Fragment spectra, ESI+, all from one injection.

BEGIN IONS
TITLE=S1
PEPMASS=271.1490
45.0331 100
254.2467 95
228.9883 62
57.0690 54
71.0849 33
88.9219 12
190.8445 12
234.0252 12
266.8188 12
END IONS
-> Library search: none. No formula scored well. Small ions: 71.0849 C5H11+, 57.0690 C4H9+, 45.0331 C2H5O+. Retention time: 1799 s. CE 20.

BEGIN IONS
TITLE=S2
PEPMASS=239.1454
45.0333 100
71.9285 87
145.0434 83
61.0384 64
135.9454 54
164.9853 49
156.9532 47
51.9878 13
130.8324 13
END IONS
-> Ion formula C10H23O6+; adduct and structure open. A better scan would help confirm this. Some main peaks are unassigned, so the spectrum may be mixed. Retention time: 1801 s. CE 20.

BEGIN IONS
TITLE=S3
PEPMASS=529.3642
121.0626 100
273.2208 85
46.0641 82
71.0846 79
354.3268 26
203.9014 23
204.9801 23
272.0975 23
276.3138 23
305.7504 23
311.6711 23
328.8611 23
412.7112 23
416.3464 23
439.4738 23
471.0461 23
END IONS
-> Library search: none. No formula scored well. Small ions: 71.0846 C5H11+, 46.0641 C2H8N+. Retention time: 1801 s. CE 20.

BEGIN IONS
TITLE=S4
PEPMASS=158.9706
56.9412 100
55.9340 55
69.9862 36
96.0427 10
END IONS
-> Likely inorganic or metal-containing ion. A better scan would help confirm this. Confidence 0.77. Retention time: 1799 s. CE 20.

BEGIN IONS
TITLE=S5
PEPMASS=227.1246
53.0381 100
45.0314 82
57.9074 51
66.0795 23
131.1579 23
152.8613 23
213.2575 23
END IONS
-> Tentative composition C12H19O4+. A better scan would help confirm this. Confidence 0.87. Retention time: 1801 s. CE 20.
Fragment ions: 45.0314 = C2H5O+; 53.0381 = C4H5+
Possible structures for C12H18O4 [M+H]+ (probability): (5-acetyloxy-2,2-dimethylpent-3-ynyl) propanoate, CCC(=O)OCC(C)(C)C#CCOC(C)=O, p=0.04; 2-(cyclohexa-1,5-dien-1-ylmethoxy)oxane-3,5-diol, OC1COC(OCC2=CCCC=C2)C(O)C1, p=0.03; (5-acetyloxy-2-bicyclo[2.2.1]heptanyl) propanoate, CCC(=O)OC1CC2CC1CC2OC(C)=O, p=0.03; none of these, p=0.90

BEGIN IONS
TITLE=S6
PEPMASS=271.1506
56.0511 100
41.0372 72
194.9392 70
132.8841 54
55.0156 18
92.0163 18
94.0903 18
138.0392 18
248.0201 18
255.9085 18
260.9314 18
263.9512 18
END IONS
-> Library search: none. No formula scored well. Small ions: 55.0156 C3H3O+, 41.0372 C3H5+. Retention time: 1800 s. CE 20.

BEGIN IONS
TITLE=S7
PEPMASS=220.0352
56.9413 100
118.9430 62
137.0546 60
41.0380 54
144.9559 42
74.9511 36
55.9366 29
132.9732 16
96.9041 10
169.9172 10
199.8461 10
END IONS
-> Likely inorganic or metal-containing ion. Confidence 0.65. Retention time: 1801 s. CE 20.

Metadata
Source: Homo sapiens
Acquired on: Bruker TIMS tof MS
Study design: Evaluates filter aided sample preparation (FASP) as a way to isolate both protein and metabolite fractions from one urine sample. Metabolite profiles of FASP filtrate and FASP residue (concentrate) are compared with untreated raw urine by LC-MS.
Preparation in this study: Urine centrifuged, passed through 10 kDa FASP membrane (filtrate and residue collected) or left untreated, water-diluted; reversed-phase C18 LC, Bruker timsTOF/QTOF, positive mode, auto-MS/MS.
Sample metadata: material: urine; extract: FASP filtrate; factor: Metabolite peak Area; chromatography: Reversed phase; Bruker Intensity Solo 1.8 C18-2 (2.1 × 100 mm 1.8 μm 90 Å)
Data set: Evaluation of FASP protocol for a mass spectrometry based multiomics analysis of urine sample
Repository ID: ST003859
